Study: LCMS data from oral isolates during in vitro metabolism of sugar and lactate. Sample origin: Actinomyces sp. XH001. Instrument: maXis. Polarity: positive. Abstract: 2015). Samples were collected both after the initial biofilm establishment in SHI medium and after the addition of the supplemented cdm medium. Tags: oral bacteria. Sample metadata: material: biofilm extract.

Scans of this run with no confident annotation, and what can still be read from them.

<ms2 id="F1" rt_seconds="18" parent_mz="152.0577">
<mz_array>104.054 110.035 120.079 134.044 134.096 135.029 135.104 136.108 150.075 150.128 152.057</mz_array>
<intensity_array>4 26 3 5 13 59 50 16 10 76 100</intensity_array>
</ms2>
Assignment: Mass differences fit NH3 to 135.029. Assigned ions: 135.029 C5H3N4O+, 110.035 C4H4N3O+. Ion formula C5H6N5O+; adduct and structure open.

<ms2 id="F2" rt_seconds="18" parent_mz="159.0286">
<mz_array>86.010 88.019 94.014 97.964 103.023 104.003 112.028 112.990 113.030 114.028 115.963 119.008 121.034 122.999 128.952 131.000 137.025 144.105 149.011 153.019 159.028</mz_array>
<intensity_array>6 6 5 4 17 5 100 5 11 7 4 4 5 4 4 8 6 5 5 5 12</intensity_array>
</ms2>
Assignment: Ion formula probably C5H4N4NaO+. Another ion of the same compound would help confirm this. Much of the strong signal is not assigned to this ion.

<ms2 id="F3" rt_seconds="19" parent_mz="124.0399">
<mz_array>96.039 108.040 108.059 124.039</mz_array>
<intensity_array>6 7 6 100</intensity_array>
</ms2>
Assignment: Ion formula probably C6H6NO2+.

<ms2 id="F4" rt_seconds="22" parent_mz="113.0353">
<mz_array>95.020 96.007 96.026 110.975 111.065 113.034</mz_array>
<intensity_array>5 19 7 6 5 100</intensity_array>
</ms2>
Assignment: Mass differences fit NH3 to 96.007. Ion C4H5N2O2+, likely [M+H]+ of C4H4N2O2; structure open.

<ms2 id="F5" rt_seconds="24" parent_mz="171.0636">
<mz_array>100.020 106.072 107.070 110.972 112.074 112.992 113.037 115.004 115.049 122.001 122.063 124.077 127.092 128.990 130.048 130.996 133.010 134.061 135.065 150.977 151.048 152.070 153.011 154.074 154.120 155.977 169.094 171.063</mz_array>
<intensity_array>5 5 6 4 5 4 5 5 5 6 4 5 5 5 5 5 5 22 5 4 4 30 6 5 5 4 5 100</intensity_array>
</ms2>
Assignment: Unassigned.

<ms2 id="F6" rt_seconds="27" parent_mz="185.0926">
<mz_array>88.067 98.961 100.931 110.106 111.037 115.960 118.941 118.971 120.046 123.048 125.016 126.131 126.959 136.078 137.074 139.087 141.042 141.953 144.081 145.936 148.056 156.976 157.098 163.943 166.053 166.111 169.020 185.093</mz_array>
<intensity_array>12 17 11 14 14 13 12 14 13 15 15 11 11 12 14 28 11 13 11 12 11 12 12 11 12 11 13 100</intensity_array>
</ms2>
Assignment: Mass differences fit CH2O2 to 139.087. Ion formula probably C8H13N2O3+. Much of the strong signal is not assigned to this ion.

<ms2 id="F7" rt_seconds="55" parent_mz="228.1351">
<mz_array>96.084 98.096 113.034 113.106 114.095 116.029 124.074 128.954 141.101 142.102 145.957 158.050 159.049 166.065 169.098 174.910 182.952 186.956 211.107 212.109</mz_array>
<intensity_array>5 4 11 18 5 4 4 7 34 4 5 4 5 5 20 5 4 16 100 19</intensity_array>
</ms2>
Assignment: Mass differences fit NH3 to 211.107. Fragment formulas: 211.107 C10H15N2O3+, 169.098 C8H13N2O2+, 141.101 C7H13N2O+, 113.106 C6H13N2+. Ion formula probably C10H18N3O3+.
Possible structures for C10H17N3O3 [M+H]+ (probability): NC(=O)CC(N)C(=O)N1CC2CCC(C1)O2: 0.09; CC(C)CC1NC(=O)C(CC(N)=O)NC1=O: 0.08; Cordycedipeptide A, CCC(C)C1NC(=O)C(CC(N)=O)NC1=O: 0.06; none of these: 0.77

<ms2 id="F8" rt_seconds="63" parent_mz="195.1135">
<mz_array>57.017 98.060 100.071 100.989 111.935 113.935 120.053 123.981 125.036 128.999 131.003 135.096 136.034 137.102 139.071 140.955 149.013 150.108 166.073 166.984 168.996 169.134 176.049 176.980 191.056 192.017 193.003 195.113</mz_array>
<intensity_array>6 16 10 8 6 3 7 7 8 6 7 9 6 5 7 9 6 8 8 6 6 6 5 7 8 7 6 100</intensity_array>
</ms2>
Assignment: Ion formula probably C10H15N2O2+. This scan alone may not settle the call.

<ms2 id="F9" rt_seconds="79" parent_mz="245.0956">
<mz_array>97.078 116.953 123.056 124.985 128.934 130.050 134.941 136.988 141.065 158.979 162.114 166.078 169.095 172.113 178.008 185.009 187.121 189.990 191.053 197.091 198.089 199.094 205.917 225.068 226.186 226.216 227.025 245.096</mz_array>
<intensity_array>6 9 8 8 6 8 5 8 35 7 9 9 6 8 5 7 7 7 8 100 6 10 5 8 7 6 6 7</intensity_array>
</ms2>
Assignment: Mass differences fit CH4S to 197.091. Tentatively CSCCC1NC(=O)C2CC(O)CN2C1=O or a related isomer (C10H16N2O3S, [M+H]+). This scan alone may not settle the call.
Possible structures for C10H16N2O3S [M+H]+ (probability): CSCCC1NC(=O)C2CC(O)CN2C1=O: 0.51; none of these: 0.49

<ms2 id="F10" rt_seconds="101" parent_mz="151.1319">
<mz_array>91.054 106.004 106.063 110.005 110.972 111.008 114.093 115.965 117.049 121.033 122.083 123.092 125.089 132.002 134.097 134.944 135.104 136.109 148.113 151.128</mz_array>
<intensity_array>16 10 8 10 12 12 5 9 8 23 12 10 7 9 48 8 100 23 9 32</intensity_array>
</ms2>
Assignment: Unassigned.

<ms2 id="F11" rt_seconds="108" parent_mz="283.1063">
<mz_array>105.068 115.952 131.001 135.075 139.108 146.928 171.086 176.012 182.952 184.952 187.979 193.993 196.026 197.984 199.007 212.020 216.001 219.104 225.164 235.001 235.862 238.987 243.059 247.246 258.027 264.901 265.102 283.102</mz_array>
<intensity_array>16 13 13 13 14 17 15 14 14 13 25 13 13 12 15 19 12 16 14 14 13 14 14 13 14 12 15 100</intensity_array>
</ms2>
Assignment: Ion formula C14H16N2NaO3+; adduct and structure open. Another ion of the same compound would help confirm this. Much of the strong signal is not assigned to this ion.

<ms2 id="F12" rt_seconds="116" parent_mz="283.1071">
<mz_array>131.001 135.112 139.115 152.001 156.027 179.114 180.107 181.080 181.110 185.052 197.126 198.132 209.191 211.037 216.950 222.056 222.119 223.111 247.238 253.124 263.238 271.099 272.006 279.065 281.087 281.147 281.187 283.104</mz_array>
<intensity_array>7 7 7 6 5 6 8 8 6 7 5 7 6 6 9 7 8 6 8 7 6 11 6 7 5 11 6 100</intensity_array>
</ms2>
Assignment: Ion formula C14H16N2NaO3+; adduct and structure open. Another ion of the same compound would help confirm this.

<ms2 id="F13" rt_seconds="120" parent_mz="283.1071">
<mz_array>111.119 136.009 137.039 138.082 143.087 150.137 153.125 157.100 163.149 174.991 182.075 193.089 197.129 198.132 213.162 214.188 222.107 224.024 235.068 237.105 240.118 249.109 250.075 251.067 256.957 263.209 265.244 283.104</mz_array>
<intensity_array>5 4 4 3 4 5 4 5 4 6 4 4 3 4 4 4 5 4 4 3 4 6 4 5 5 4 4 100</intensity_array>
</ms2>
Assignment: Ion formula C14H16N2NaO3+; adduct and structure open. Another ion of the same compound would help confirm this.

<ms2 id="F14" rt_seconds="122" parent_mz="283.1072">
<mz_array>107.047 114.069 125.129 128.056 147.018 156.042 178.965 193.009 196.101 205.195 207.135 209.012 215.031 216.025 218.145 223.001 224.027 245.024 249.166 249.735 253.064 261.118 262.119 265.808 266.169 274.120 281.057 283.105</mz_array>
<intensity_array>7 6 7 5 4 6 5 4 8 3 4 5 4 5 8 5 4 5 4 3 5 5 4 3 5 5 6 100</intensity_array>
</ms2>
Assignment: Ion formula C14H16N2NaO3+; adduct and structure open. Another ion of the same compound would help confirm this.

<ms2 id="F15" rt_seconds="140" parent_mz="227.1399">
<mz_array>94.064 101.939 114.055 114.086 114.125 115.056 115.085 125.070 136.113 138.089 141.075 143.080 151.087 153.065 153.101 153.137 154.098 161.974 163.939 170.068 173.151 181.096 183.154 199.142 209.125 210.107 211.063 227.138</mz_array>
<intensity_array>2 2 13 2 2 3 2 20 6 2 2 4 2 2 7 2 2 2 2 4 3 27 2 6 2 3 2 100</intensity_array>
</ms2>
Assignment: Mass differences fit CO to 199.142, C2H6O to 181.096. Ion formula probably C11H19N2O3+.

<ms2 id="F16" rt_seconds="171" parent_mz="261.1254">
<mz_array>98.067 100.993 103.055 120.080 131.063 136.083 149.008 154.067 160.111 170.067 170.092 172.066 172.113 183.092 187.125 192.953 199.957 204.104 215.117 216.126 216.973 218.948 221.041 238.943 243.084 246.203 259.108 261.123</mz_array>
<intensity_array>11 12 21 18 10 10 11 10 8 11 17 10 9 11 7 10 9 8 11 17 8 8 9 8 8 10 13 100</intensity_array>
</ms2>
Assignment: Mass differences fit CH2O2 to 215.117, C2H2O3 to 187.125. Ion formula probably C14H17N2O3+.

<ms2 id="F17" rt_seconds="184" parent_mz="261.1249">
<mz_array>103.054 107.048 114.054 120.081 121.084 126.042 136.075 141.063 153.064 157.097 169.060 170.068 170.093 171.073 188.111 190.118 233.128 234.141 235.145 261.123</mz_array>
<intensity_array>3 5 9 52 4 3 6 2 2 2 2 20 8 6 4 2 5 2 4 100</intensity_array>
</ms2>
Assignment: Assigned ions: 233.128 C13H17N2O2+, 136.075 C8H10NO+, 120.081 C8H10N+, 114.054 C5H8NO2+, 107.048 C7H7O+, 103.054 C8H7+. Ion formula probably C14H17N2O3+. Class: Carboxylic acids and derivatives.

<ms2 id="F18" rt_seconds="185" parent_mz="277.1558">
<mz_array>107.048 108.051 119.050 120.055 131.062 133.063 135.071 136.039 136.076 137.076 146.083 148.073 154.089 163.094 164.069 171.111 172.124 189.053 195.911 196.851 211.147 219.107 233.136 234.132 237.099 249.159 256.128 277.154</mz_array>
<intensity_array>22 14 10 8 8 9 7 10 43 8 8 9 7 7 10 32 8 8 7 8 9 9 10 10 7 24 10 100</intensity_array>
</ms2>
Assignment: Mass differences fit CO to 249.159. Assigned ions: 171.111 C8H15N2O2+, 136.076 C8H10NO+. Ion C15H21N2O3+, likely [M+H]+ of C15H20N2O3; structure open.
Possible structures for C15H20N2O3 [M+H]+ (probability): Cyclo(Tyr-Leu), CC(C)CC1NC(=O)C(Cc2ccc(O)cc2)NC1=O: 0.08; CCC(C)C1NC(=O)C(Cc2ccc(O)cc2)NC1=O: 0.04; none of these: 0.88

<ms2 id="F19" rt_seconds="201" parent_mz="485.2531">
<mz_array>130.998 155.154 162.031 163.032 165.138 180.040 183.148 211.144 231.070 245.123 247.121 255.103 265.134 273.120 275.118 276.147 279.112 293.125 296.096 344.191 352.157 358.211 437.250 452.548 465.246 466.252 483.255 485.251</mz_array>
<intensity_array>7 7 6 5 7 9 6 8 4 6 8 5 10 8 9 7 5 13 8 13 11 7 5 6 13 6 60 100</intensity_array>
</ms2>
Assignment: Mass differences fit HF to 465.246. Fragments with one fitting formula: 155.154 C9H19N2+.
